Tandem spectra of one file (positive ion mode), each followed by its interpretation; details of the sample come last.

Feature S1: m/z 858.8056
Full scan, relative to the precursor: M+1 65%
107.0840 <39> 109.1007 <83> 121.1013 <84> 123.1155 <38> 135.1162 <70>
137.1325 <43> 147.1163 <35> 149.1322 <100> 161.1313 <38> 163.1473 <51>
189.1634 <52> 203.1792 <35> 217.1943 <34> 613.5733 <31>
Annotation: Fragments with one fitting formula: 149.1322 C11H17+, 147.1163 C11H15+, 137.1325 C10H17+, 135.1162 C10H15+, 109.1007 C8H13+. No formula scored well. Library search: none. Retention time: 9.7 min. Collision energy 20.

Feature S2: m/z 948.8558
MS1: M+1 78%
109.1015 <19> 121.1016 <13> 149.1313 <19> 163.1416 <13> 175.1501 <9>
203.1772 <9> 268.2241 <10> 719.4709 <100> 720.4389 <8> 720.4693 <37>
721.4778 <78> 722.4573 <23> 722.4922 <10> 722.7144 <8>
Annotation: Fragments with one fitting formula: 109.1015 C8H13+. No formula scored well. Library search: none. Retention time: 9.7 min. Collision energy 20.

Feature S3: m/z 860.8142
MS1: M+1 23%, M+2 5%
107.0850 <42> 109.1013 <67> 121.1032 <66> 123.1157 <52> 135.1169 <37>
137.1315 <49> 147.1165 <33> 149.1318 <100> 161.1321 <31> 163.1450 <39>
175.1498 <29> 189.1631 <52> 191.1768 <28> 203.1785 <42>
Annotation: Fragments with one fitting formula: 161.1321 C12H17+, 149.1318 C11H17+, 147.1165 C11H15+, 135.1169 C10H15+, 109.1013 C8H13+, 107.0850 C8H11+. No formula scored well. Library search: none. Retention time: 9.7 min. Collision energy 20.

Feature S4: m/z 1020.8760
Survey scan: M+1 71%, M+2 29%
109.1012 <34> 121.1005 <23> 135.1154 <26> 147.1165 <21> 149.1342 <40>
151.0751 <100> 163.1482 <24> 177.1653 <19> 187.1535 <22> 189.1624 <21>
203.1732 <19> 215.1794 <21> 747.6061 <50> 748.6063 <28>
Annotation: Fragments with one fitting formula: 163.1482 C12H19+, 147.1165 C11H15+, 109.1012 C8H13+. No formula scored well. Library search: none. Retention time: 9.7 min. Collision energy 20.

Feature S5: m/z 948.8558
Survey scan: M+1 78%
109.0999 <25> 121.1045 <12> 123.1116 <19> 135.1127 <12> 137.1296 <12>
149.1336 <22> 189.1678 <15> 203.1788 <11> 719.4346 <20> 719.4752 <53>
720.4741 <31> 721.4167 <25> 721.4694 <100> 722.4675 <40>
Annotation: No formula scored well. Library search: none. Retention time: 9.7 min. Collision energy 20.

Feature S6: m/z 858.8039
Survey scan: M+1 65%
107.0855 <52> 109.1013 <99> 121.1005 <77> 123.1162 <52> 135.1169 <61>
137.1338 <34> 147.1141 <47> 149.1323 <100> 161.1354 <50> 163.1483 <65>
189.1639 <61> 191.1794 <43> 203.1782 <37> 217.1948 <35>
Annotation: Fragments with one fitting formula: 163.1483 C12H19+, 149.1323 C11H17+, 135.1169 C10H15+, 123.1162 C9H15+, 109.1013 C8H13+, 107.0855 C8H11+. No formula scored well. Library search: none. Retention time: 9.8 min. Collision energy 20.

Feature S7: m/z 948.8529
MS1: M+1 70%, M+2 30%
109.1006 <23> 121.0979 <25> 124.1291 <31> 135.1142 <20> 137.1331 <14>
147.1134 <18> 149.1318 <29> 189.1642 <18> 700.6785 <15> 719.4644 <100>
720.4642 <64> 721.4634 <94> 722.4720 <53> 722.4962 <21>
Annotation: Fragments with one fitting formula: 149.1318 C11H17+, 137.1331 C10H17+, 109.1006 C8H13+. No formula scored well. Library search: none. Retention time: 9.8 min. Collision energy 20.

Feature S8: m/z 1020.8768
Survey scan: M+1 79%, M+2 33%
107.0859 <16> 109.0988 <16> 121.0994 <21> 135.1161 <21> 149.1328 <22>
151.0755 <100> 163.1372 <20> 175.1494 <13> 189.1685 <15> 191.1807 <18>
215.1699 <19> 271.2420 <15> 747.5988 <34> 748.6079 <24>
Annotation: Fragments with one fitting formula: 149.1328 C11H17+, 135.1161 C10H15+, 107.0859 C8H11+. No formula scored well. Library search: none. Retention time: 9.8 min. Collision energy 20.

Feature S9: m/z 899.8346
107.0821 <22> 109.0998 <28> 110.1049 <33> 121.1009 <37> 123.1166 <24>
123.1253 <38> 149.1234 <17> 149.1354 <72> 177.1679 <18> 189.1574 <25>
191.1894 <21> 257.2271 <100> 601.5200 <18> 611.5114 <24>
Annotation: Fragments with one fitting formula: 123.1166 C9H15+. No formula scored well. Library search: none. Retention time: 9.8 min. Collision energy 20.

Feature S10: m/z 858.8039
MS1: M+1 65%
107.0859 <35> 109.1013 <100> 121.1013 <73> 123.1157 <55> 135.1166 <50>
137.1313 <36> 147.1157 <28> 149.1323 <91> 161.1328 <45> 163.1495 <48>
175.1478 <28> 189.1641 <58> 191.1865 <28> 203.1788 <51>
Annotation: Fragments with one fitting formula: 161.1328 C12H17+, 149.1323 C11H17+, 135.1166 C10H15+, 109.1013 C8H13+, 107.0859 C8H11+. No formula scored well. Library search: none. Retention time: 9.8 min. Collision energy 20.

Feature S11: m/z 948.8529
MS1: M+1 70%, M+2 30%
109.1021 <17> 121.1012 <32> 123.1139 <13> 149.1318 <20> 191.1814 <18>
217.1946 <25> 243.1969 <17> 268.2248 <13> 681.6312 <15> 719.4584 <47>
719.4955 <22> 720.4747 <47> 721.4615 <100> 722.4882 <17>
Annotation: Fragments with one fitting formula: 149.1318 C11H17+, 109.1021 C8H13+. No formula scored well. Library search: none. Retention time: 9.8 min. Collision energy 20.

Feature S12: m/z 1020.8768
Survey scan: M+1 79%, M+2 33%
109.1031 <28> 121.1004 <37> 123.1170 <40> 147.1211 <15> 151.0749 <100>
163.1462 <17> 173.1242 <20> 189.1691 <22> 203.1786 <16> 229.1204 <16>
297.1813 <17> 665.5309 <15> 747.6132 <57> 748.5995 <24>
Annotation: Fragments with one fitting formula: 123.1170 C9H15+. No formula scored well. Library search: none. Retention time: 9.8 min. Collision energy 20.

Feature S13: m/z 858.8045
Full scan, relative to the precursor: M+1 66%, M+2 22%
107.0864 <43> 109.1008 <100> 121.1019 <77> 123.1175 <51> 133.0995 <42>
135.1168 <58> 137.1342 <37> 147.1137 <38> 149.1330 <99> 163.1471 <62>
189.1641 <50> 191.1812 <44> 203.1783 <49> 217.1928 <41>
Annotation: Fragments with one fitting formula: 149.1330 C11H17+, 135.1168 C10H15+, 123.1175 C9H15+, 109.1008 C8H13+, 107.0864 C8H11+. No formula scored well. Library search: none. Retention time: 9.8 min. Collision energy 20.

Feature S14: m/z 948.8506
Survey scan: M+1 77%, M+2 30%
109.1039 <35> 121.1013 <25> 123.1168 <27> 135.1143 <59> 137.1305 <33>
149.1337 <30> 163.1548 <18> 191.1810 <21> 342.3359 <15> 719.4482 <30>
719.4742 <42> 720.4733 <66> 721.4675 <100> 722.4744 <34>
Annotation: Fragments with one fitting formula: 163.1548 C6H19N4O+, 123.1168 C9H15+. No formula scored well. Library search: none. Retention time: 9.8 min. Collision energy 20.

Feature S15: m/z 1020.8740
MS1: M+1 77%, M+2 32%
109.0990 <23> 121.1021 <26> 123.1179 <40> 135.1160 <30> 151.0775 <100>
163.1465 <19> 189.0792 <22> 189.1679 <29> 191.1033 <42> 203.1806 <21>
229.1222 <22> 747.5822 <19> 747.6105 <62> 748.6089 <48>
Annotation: No formula scored well. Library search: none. Retention time: 9.8 min. Collision energy 20.

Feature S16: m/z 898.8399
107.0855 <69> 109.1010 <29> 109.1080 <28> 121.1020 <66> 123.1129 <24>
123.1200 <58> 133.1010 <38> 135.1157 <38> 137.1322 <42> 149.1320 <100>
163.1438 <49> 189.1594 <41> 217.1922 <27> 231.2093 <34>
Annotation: Fragments with one fitting formula: 149.1320 C11H17+, 137.1322 C10H17+, 133.1010 C10H13+, 109.1010 C8H13+, 107.0855 C8H11+. No formula scored well. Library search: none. Retention time: 9.8 min. Collision energy 20.

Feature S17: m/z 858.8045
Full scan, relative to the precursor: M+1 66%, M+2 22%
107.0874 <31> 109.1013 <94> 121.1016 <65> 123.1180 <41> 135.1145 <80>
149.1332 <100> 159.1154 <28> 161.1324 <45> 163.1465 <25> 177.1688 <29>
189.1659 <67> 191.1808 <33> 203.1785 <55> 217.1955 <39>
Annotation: Fragments with one fitting formula: 161.1324 C12H17+, 149.1332 C11H17+, 109.1013 C8H13+. No formula scored well. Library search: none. Retention time: 9.8 min. Collision energy 20.

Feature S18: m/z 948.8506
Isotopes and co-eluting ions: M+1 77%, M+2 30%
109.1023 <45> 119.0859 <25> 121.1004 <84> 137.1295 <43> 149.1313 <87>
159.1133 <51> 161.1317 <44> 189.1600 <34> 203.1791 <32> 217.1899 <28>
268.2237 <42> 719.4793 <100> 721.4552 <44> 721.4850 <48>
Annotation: Fragments with one fitting formula: 119.0859 C9H11+. No formula scored well. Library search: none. Retention time: 9.8 min. Collision energy 20.

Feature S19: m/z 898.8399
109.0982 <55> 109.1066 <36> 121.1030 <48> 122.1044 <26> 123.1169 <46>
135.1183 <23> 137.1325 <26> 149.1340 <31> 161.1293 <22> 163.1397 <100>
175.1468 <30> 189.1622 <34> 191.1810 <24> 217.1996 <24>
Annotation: Fragments with one fitting formula: 137.1325 C10H17+, 123.1169 C9H15+. No formula scored well. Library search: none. Retention time: 9.8 min. Collision energy 20.

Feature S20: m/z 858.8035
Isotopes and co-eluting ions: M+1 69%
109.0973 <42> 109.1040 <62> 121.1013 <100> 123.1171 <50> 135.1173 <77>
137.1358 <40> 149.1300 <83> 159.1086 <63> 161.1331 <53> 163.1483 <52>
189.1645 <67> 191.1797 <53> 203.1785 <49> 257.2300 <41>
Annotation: Fragments with one fitting formula: 163.1483 C12H19+, 161.1331 C12H17+, 135.1173 C10H15+, 123.1171 C9H15+. No formula scored well. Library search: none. Retention time: 9.8 min. Collision energy 20.

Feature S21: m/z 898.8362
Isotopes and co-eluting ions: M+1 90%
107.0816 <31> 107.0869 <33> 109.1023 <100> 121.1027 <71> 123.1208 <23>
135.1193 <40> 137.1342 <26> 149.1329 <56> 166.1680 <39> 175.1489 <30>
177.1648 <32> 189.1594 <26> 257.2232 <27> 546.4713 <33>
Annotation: Fragments with one fitting formula: 149.1329 C11H17+. No formula scored well. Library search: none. Retention time: 9.8 min. Collision energy 20.

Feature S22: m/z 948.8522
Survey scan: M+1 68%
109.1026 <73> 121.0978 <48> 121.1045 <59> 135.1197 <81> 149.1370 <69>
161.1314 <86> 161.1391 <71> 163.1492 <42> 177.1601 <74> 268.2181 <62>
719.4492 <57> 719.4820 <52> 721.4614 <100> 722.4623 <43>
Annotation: Fragments with one fitting formula: 161.1391 C6H17N4O+. No formula scored well. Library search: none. Retention time: 9.8 min. Collision energy 20.

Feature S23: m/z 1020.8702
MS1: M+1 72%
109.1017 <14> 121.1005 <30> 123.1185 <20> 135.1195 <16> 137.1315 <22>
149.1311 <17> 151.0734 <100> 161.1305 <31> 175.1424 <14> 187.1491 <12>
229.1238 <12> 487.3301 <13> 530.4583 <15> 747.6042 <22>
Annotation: Fragments with one fitting formula: 109.1017 C8H13+. No formula scored well. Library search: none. Retention time: 9.8 min. Collision energy 20.

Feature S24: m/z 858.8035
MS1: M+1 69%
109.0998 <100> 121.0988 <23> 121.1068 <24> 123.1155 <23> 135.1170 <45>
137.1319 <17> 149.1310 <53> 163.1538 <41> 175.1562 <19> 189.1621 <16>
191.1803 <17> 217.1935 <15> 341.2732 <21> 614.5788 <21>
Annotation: Fragments with one fitting formula: 137.1319 C10H17+, 135.1170 C10H15+. No formula scored well. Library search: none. Retention time: 9.8 min. Collision energy 20.

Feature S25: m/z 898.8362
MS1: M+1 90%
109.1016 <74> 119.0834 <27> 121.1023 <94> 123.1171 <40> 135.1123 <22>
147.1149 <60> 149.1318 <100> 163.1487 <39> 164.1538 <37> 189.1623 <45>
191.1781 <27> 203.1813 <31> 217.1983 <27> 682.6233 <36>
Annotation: Fragments with one fitting formula: 163.1487 C12H19+, 149.1318 C11H17+, 135.1123 C5H15N2O2+, 123.1171 C9H15+, 109.1016 C8H13+. No formula scored well. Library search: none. Retention time: 9.8 min. Collision energy 20.

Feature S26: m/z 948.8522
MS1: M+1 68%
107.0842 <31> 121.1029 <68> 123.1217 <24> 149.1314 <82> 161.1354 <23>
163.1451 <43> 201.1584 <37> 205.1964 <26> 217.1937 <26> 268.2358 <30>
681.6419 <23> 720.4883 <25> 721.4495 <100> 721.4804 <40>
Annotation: No formula scored well. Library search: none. Retention time: 9.8 min. Collision energy 20.

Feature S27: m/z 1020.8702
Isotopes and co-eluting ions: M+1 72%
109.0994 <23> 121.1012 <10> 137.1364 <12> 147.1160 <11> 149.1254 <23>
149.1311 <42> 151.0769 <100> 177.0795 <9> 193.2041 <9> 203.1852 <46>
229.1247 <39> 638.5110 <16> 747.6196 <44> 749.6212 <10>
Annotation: No formula scored well. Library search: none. Retention time: 9.8 min. Collision energy 20.

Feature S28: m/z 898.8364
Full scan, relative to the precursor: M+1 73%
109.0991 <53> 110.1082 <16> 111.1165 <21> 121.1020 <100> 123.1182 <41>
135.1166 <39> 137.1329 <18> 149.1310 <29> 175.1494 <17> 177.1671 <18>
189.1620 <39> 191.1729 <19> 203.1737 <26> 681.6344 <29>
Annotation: Fragments with one fitting formula: 137.1329 C10H17+, 135.1166 C10H15+, 111.1165 C8H15+. No formula scored well. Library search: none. Retention time: 9.8 min. Collision energy 20.

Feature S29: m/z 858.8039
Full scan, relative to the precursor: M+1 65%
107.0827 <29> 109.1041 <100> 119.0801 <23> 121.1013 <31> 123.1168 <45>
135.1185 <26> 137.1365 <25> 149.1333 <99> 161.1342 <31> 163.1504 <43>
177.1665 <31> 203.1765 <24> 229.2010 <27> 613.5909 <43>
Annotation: Fragments with one fitting formula: 149.1333 C11H17+, 123.1168 C9H15+. No formula scored well. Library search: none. Retention time: 9.8 min. Collision energy 20.

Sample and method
Listed for the study as a whole: Oryza sativa, blank sample, Lactuca sativa var. capitata, Allium cepa
Acquired on: Waters Xevo G2 Q-Tof
Sample metadata: tissue: leaf, stem; organism: Glehnia littoralis
Data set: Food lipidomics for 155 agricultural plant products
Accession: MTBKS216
